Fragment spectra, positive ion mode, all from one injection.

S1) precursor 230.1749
(181.0860,999) (135.0805,715)[C9H11O+ (C3H13NO2 lost)] (153.0911,697)[C9H13O2+ (C3H11NO lost)] (199.0964,328) (139.0754,246) (93.0700,222)[C7H9+] (107.0856,116)[C8H11+] (167.1068,100)[C10H15O2+ (C2H9NO lost)] (163.0756,94) (125.0961,85)[C8H13O+] (109.1013,76)[C8H13+] (117.0699,75)[C9H9+] (213.1126,63) (119.0856,58)[C9H11+] (111.0805,55)[C7H11O+] (91.0543,49)[C7H7+] (99.0441,48)[C5H7O2+] (95.0856,42)[C7H11+] (115.0754,40)[C6H11O2+]
Assignment: Ion C12H24NO3+, likely [M+NH4]+ of C12H20O3; structure open. Confidence 0.74. Retention time: 313 s.

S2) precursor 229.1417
(229.1413,999)[C10H22NaO4+ precursor] (109.0649,119)[C7H9O+] (81.0702,50)[C6H9+] (147.1170,47) (151.1119,41)[C10H15O+ (H7NaO3 lost)] (193.1234,34) (169.0865,33) (133.1014,33)[C10H13+ (H9NaO4 lost)] (111.0441,31) (151.0756,29) (107.0856,26)[C8H11+] (123.0805,24)[C8H11O+] (101.0598,23)[C5H9O2+] (179.1064,22) (109.1012,21)[C8H13+] (129.0548,21) (179.0708,20) (105.0699,19)[C8H9+] (173.1175,19)[C9H17O3+ (CH5NaO lost)] (137.0600,17) (79.0544,17)[C6H7+] (91.0543,16)[C7H7+]
Assignment: [M+Na]+ of C10H22O4, probably Triethylene glycol monobutyl ether, CCCCOCCOCCOCCO. Another ion of the same compound would help confirm this. Confidence 0.80. Retention time: 316 s.

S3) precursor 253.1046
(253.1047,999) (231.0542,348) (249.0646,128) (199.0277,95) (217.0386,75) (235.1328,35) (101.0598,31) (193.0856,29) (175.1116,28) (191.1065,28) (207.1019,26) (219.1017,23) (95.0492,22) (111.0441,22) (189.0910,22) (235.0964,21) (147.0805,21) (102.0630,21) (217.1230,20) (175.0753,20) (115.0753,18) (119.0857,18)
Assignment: Ion formula probably C11H18NaO5+. A better scan would help confirm this. Retention time: 301 s.

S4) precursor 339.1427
(339.1419,999)[C17H23O7+ precursor] (307.1143,195) (163.1331,146) (321.1322,125)[C17H21O6+ (H2O lost)] (323.1490,112) (100.1121,103) (227.1756,99) (275.1279,98)[C16H19O4+ (CH2O2 + H2O lost)] (210.1495,87) (276.7272,86) (305.1381,86) (277.1427,85)[C16H21O4+ (CH2O3 lost)] (87.0444,81)[C4H7O2+] (303.1220,80)[C17H19O5+ (2 H2O lost)] (99.0440,75)[C5H7O2+] (293.1377,73)[C16H21O5+ (CH2O2 lost)] (322.1348,71) (322.1627,66) (215.1071,63)[C14H15O2+] (111.0442,63)[C6H7O2+] (95.0494,60)[C6H7O+] (187.1124,60)[C13H15O+]
Assignment: Ion C17H23O7+, likely [M+H]+ of C17H22O7; structure open. A better scan would help confirm this. Confidence 0.72. Retention time: 315 s.

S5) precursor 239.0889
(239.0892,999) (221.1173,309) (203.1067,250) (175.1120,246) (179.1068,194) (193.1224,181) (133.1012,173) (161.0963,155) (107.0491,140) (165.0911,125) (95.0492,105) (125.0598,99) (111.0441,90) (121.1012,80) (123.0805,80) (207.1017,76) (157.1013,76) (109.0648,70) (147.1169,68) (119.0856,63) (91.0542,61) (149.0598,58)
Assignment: Composition C10H16NaO5+; not identified further. Another ion of the same compound would help confirm this. Retention time: 314 s.

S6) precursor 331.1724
(331.1726,999)[C14H28NaO7+ precursor] (185.1149,387)[C8H18NaO3+] (279.1224,93) (247.0966,69) (265.1069,54) (149.0599,52)[C9H9O2+] (167.0706,44)[C9H11O3+] (186.1183,43) (219.1020,39) (153.0547,28)[C8H9O3+] (205.0856,27) (111.0441,25)[C6H7O2+] (201.0905,23) (229.0857,21) (297.1324,20) (107.0491,19)[C7H7O+] (231.0536,16) (187.0757,16)
Assignment: Ion formula probably C14H28NaO7+. Confidence 0.56. Retention time: 302 s.

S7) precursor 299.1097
(299.1097,999)[C12H20NaO7+ precursor] (213.0734,351)[C8H14NaO5+ (C4H6O2 lost)] (195.0629,212)[C8H12NaO4+] (245.1173,98) (265.1434,89) (263.1277,85) (95.0492,68)[C6H7O+] (247.1328,60) (231.0542,58) (235.1330,55) (217.1224,53) (214.0768,50) (127.0364,44)[C4H8NaO3+] (189.0910,44) (203.1064,38) (227.1073,35) (151.0756,30)[C9H11O2+] (111.0439,29)[C6H7O2+] (221.1171,27) (119.0856,27)[C9H11+] (264.1317,23) (109.0647,23)[C7H9O+]
Assignment: Ion formula probably C12H20NaO7+. Confidence 0.72. Retention time: 301 s.

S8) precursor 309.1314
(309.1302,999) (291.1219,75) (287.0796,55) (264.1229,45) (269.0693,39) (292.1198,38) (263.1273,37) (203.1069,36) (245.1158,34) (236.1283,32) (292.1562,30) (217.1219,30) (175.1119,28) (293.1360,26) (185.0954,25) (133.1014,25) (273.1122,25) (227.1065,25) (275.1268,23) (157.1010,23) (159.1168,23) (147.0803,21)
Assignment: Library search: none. No formula scored well. Precursor loses H2O to 291.1219, CH2O2 to 263.1273, CH2O2 + H2O to 245.1158. Small ions: 159.1168 C12H15+, 157.1010 C12H13+, 133.1014 C10H13+. Retention time: 300 s.

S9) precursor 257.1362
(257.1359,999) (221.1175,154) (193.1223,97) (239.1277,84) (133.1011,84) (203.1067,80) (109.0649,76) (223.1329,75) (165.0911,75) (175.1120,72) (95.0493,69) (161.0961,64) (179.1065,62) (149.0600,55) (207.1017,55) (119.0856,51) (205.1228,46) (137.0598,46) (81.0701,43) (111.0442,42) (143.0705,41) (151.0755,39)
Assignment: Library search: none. No formula scored well. Small ions: 133.1011 C10H13+, 119.0856 C9H11+, 81.0701 C6H9+. Retention time: 296 s.

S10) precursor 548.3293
(117.0547,999)[C5H9O3+] (89.0599,458)[C4H9O2+ from *CCOCCO] (133.0860,312)[C6H13O3+ from *CCOCCOCCO] (161.0812,116)[C7H13O4+] (177.1123,100)[C8H17O4+ from *CCOCCOCCOCCO] (87.0441,79)[C4H7O2+] (103.0390,69)[C4H7O3+] (103.0755,65)[C5H11O2+] (118.0579,50)
Assignment: [M+NH4]+ of C23H46O13, probably COC(=O)COCCOCCOCCOCCOCCOCCOCCOCCOCCOCCO. Confidence 0.72. Retention time: 297 s.
Ranked candidates for C23H46O13 [M+NH4]+: COC(=O)COCCOCCOCCOCCOCCOCCOCCOCCOCCOCCO, p=0.72; O=C(O)CCOCCOCCOCCOCCOCCOCCOCCOCCOCCOCCO, p=0.04; not listed, p=0.24

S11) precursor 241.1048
(241.1048,999)[C10H18NaO5+ precursor] (167.0704,140)[C9H11O3+ (CH7NaO2 lost)] (99.0441,118)[C5H7O2+] (191.1067,111) (149.0962,72)[C10H13O+ (H5NaO4 lost)] (107.0492,70)[C7H7O+] (95.0492,68)[C6H7O+] (163.1117,39) (223.1331,39) (205.1226,37) (145.1013,34) (209.1172,33) (119.0856,30)[C9H11+] (131.0856,27)[C10H11+] (109.0648,26)[C7H9O+] (123.0805,25)[C8H11O+] (181.0861,25)[C10H13O3+ (H5NaO2 lost)] (81.0701,25)[C6H9+] (177.0911,24) (111.0442,23)[C6H7O2+] (121.1013,22)[C9H13+] (173.0962,22)
Assignment: Ion C10H18NaO5+, likely [M+Na]+ of C10H18O5; structure open. A better scan would help confirm this. Confidence 0.81. Retention time: 296 s.

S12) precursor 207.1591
(89.0598,999)[C4H9O2+ from *CCOCCO] (84.9599,174) (101.0962,125)[C6H13O+ from *CCOCCCC] (133.0860,120)[C6H13O3+ from *CCOCCOCCO] (151.0966,85)[C6H15O4+ from *OCCOCCOCCO] (143.9969,64) (149.0599,63) (83.0857,56)[C6H11+] (90.0631,51) (107.0703,40)[C4H11O3+ from *OCCOCCO]
Assignment: [M+H]+ of C10H22O4, probably Triethylene glycol monobutyl ether, CCCCOCCOCCOCCO. Confidence 0.84. Retention time: 317 s.
Ranked candidates for C10H22O4 [M+H]+: Triethylene glycol monobutyl ether, CCCCOCCOCCOCCO, p=0.84; not listed, p=0.16

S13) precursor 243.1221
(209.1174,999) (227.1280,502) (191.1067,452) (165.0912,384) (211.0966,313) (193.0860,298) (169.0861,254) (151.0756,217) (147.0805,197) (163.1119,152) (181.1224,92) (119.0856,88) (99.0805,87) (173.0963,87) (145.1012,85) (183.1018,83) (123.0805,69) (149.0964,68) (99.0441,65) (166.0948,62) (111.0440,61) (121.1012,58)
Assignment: Ion formula probably C12H19O5+. Retention time: 311 s.

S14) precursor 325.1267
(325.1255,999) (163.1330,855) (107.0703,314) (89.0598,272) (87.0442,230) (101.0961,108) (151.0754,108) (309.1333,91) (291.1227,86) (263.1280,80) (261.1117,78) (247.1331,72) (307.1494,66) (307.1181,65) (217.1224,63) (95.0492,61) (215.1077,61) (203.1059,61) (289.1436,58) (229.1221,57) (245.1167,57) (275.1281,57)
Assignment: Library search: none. Candidate ion formulas, none certain: C16H21O7+, score 0.67. Top candidate: [M+H]+ of C16H20O7. If C16H21O7+: main product ions: 307.1181 C16H19O6+, 263.1280 C15H19O4+, 261.1117 C15H17O4+, 247.1331 C15H19O3+, 245.1167 C15H17O3+, 229.1221 C15H17O2+, 217.1224 C14H17O2+, 215.1077 C14H15O2+, 203.1059 C13H15O2+, 151.0754 C9H11O2+, 107.0703 C4H11O3+, 101.0961 C6H13O+, 95.0492 C6H7O+, 89.0598 C4H9O2+, 87.0442 C4H7O2+. Retention time: 309 s.

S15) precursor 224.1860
(89.0598,999)[C4H9O2+ from *CCOCCO] (151.0967,348)[C6H15O4+ from *OCCOCCOCCO] (133.0860,336) (207.1591,322)[C10H23O4+ (NH3 lost)] (207.1018,194) (165.0913,188) (101.0962,153)[C6H13O+ from *CCOCCCC] (145.1224,144)[C8H17O2+ from *CCOCCOCCCC] (179.1069,124) (207.1380,107) (147.0806,103) (119.0856,92)[C9H11+] (193.0854,89) (161.0963,82) (151.0770,77) (137.0962,69) (123.0804,69)[C8H11O+] (99.0442,65)[C5H7O2+] (189.0912,63) (83.0857,62)[C6H11+] (109.0650,62)[C7H9O+] (208.1631,56)
Assignment: [M+NH4]+ of C10H22O4, probably Triethylene glycol monobutyl ether, CCCCOCCOCCOCCO. Confidence 0.85. Retention time: 317 s.
Ranked candidates for C10H22O4 [M+NH4]+: Triethylene glycol monobutyl ether, CCCCOCCOCCOCCO, p=0.85; not listed, p=0.15

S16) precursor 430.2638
(117.0547,999)[C5H9O3+] (103.0754,442)[C5H11O2+] (147.1017,165)[C7H15O3+] (161.0814,107)[C7H13O4+] (430.2648,72)[C18H40NO10+ precursor] (118.0581,53) (89.0598,52)[C4H9O2+] (395.1357,50)
Assignment: Tentatively COCCOCCOCCOCCOCCOCCOCCOCC(=O)OC or a related isomer (C18H36O10, [M+NH4]+). Confidence 0.51. Retention time: 304 s.
Ranked candidates for C18H36O10 [M+NH4]+: COCCOCCOCCOCCOCCOCCOCCOCC(=O)OC, p=0.34; COCCOCCOCCOCCOCCOCCOCCOCCC(=O)O, p=0.07; not listed, p=0.59

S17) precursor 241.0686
(167.0705,999)[C9H11O3+ (H3NaO3 lost)] (241.0683,744)[C9H14NaO6+ precursor] (99.0442,514)[C5H7O2+] (191.1067,478) (107.0492,466)[C7H7O+] (95.0492,378)[C6H7O+] (181.0475,344)[C7H10NaO4+ (C2H4O2 lost)] (205.1226,331) (149.0964,301) (163.1120,251) (223.1328,229) (145.1013,209) (177.0913,201) (109.0649,173)[C7H9O+] (223.0973,173) (209.1173,169) (119.0856,164) (181.0862,164) (159.0653,142)[C7H11O4+ (C2H3NaO2 lost)] (163.0755,140) (195.1014,140) (123.0806,127)[C8H11O+]
Assignment: Ion formula probably C9H14NaO6+. Confidence 0.57. Retention time: 299 s.

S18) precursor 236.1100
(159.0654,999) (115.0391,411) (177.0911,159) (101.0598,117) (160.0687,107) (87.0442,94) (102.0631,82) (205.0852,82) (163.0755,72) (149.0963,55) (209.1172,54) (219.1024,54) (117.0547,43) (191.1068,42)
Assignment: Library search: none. No formula scored well. Small ions: 149.0963 C10H13O+. Retention time: 299 s.

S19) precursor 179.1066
(179.1066,999)[C11H15O2+ precursor] (133.1012,552)[C10H13+ (CH2O2 lost)] (125.0360,412) (161.0963,370)[C11H13O+ (H2O lost)] (151.0754,307)[C9H11O2+ (C2H4 lost)] (119.0856,260)[C9H11+ (C2H4O2 lost)] (151.1119,243)[C10H15O+ (CO lost)] (105.0699,214)[C8H9+ (C3H6O2 lost)] (97.9914,204) (107.0492,202)[C7H7O+ (C4H8O lost)] (91.0543,192)[C7H7+ (C4H8O2 lost)] (121.0649,186)[C8H9O+ (C3H6O lost)] (107.0856,180)[C8H11+ (C3H4O2 lost)] (95.0493,161)[C6H7O+ (C5H8O lost)] (105.0337,153)[C7H5O+ (C4H10O lost)] (137.0963,135)[C9H13O+ (C2H2O lost)] (162.0547,130) (93.0700,128)[C7H9+ (C4H6O2 lost)] (120.0527,126) (123.0804,122)[C8H11O+ (C3H4O lost)] (116.0020,112) (79.0546,105)[C6H7+]
Assignment: Ion C11H15O2+, likely [M+H]+ of C11H14O2; structure open. Confidence 0.83. Retention time: 300 s.

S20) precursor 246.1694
(124.0870,999) (109.0650,445)[C7H9O+] (169.0861,356)[C9H13O3+ (C3H11NO lost)] (193.1232,245)[C12H17O2+ (2 H2O + NH3 lost)] (211.1347,165) (111.0441,155)[C6H7O2+] (81.0701,145)[C6H9+] (147.1168,131)[C11H15+ (CH9NO4 lost)] (129.0545,122)[C6H9O3+] (83.0856,116)[C6H11+] (151.1119,113)[C10H15O+ (C2H9NO3 lost)] (147.0653,112)[C6H11O4+ (C6H13N lost)] (107.0856,102)[C8H11+] (101.0597,98)[C5H9O2+] (113.0598,97)[C6H9O2+] (123.0804,97)[C8H11O+] (135.0805,91)[C9H11O+] (201.1272,89) (151.0758,83)[C9H11O2+ (C3H13NO2 lost)] (95.0492,82)[C6H7O+] (202.1223,82) (87.0442,81)[C4H7O2+]
Assignment: Ion formula probably C12H24NO4+. Confidence 0.81. Retention time: 313 s.
Ranked candidates for C12H20O4 [M+NH4]+: 3-(5,6-dihydroxyheptyl)-4-methyl-2H-furan-5-one, CC1=C(CCCCC(O)C(C)O)COC1=O, p=0.43; not listed, p=0.57

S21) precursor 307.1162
(307.1151,999)[C14H20NaO6+ precursor] (159.0654,39)[C7H11O4+] (173.0809,36)[C8H13O4+] (113.0598,34)[C6H9O2+] (115.0391,29)[C5H7O3+] (290.1402,22) (289.1439,21) (173.0963,18)[C12H13O+] (159.1175,16)[C12H15+] (93.0699,13)[C7H9+] (119.0855,13)[C9H11+] (289.1082,13) (215.1073,12)[C14H15O2+ (H5NaO4 lost)] (261.1136,12) (95.0491,12)[C6H7O+] (141.0548,11)[C7H9O3+] (243.1016,11) (171.1169,11)[C13H15+] (243.1385,11) (229.1225,11) (159.0805,11)[C11H11O+] (187.1118,11)[C13H15O+]
Assignment: Ion formula probably C14H20NaO6+. A better scan would help confirm this. Confidence 0.68. Retention time: 306 s.

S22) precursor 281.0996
(281.0992,999)[C12H18NaO6+ precursor] (263.1273,54) (249.0733,28)[C11H14NaO5+ (CH4O lost)] (181.0842,26)[C8H14NaO3+] (217.1217,26) (203.1063,25) (219.1360,22) (161.0964,20)[C11H13O+] (264.1261,19) (221.1165,18) (235.1317,17) (175.1113,16) (245.1166,16) (189.0909,16)[C12H13O2+ (H5NaO4 lost)] (199.1109,14) (157.1011,14) (147.0803,13)[C10H11O+] (175.0754,13)[C11H11O2+] (107.0856,12)[C8H11+] (145.1014,12)[C11H13+] (95.0492,12)[C6H7O+] (235.0962,12)
Assignment: Ion formula probably C12H18NaO6+. Confidence 0.59. Retention time: 310 s.

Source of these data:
Source given for the study: environmental samples
MS platform: Q Exactive
Study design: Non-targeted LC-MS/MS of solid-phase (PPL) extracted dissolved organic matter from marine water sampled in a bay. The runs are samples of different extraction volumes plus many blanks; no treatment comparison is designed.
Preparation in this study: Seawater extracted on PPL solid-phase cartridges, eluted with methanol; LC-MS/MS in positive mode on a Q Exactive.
Method: positive mode
Material: seawater dissolved organic matter
Extract: PPL solid-phase extraction
Data set: Marine DOM Hawaii K-Bay Survey
